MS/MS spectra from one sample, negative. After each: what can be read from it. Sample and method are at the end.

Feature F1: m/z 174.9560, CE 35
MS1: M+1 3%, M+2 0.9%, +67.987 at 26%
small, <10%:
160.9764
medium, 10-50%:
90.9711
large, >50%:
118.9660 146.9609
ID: Reads as calcium adduct ion (CaC3H3O6-). (p = 0.89). Eluted at 8.1 min.

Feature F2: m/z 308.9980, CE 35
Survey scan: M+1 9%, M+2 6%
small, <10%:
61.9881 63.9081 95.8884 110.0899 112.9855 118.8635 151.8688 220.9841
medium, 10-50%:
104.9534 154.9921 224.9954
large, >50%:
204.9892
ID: C7H5F7NaO4-; most likely C6H5F7O2 as [M-H+HCOONa]-. No structure assigned. This ion alone may not settle the call. (p = 0.73). Eluted at 8.1 min.
Fragment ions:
- 224.9954 = C6H3F5NaO2- loss of CH2F2O2

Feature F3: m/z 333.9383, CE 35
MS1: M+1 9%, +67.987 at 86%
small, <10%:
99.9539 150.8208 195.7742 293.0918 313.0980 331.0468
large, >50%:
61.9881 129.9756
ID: Reads as salt cluster ion (C4NO7F6Na2-). This scan alone may not settle the call. (p = 0.95). Eluted at 8.1 min.

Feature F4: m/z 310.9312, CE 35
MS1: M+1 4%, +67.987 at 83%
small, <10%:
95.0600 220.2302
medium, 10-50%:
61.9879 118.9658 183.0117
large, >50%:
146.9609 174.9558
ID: Likely inorganic or metal-containing ion. (p = 0.80). Eluted at 8.1 min.

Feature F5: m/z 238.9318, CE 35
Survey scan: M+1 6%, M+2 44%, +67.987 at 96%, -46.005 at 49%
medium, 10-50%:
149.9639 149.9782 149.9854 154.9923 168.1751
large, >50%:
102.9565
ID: Likely inorganic or metal-containing ion. (p = 0.80). Eluted at 8.1 min.

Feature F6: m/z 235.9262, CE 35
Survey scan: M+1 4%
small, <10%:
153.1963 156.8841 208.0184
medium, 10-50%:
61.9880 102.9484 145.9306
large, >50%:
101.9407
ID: Likely inorganic or metal-containing ion. (p = 0.80). Eluted at 8.1 min.

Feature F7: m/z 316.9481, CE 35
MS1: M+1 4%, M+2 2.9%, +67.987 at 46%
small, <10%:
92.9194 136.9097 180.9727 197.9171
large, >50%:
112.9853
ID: Likely inorganic or metal-containing ion. (p = 0.80). Eluted at 8.1 min.

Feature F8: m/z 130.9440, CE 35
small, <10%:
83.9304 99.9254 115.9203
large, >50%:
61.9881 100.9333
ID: Likely inorganic or metal-containing ion. (p = 0.80). Eluted at 8.1 min.

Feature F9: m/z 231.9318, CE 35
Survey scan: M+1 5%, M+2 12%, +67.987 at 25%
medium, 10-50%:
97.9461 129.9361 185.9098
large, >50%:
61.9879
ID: Likely inorganic or metal-containing ion. (p = 0.65). Eluted at 8.1 min.

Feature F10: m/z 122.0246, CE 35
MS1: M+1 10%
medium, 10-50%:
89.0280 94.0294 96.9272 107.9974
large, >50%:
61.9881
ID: Ion formula probably C6H4NO2-. Much of the strong signal is not assigned to this ion. Eluted at 8.1 min.

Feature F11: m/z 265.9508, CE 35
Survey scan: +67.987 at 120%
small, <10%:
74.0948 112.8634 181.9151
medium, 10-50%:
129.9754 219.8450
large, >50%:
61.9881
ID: Reads as salt cluster ion (C3H3NO9Na3-). (p = 0.97). Eluted at 8.1 min.

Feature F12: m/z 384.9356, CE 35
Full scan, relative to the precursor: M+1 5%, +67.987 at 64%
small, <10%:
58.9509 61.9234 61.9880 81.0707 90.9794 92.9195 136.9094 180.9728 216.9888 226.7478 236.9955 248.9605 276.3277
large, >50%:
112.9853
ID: Reads as salt cluster ion (C6O6F9Na2-). (p = 0.94). Eluted at 8.1 min.

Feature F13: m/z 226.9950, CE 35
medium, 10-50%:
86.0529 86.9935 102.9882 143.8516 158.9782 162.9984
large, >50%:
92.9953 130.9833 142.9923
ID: Ion formula probably C5H2F7O2-. This spectrum alone may not be enough to confirm it. Much of the strong signal is not assigned to this ion. The spectrum may be mixed. Eluted at 8.1 min.

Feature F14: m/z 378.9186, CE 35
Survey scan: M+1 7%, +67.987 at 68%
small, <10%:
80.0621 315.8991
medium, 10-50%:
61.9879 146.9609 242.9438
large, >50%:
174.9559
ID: Likely inorganic or metal-containing ion. (p = 0.80). Eluted at 8.1 min.

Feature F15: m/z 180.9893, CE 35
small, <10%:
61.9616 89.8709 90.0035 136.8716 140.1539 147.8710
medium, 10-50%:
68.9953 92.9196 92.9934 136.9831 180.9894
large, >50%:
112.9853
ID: Likely inorganic or metal-containing ion. (p = 0.80) The spectrum may be mixed. Eluted at 8.1 min.

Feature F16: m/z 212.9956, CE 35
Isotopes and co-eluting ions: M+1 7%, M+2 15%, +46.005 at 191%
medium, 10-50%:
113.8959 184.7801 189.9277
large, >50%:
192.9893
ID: Likely inorganic or metal-containing ion. (p = 0.65). Eluted at 8.1 min.

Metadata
Species: Vibrio cholerae
Acquired on: Thermo Fusion Orbitrap
Method: rp neg
Material: bacterial cells
Strain: N16961 background
Sample: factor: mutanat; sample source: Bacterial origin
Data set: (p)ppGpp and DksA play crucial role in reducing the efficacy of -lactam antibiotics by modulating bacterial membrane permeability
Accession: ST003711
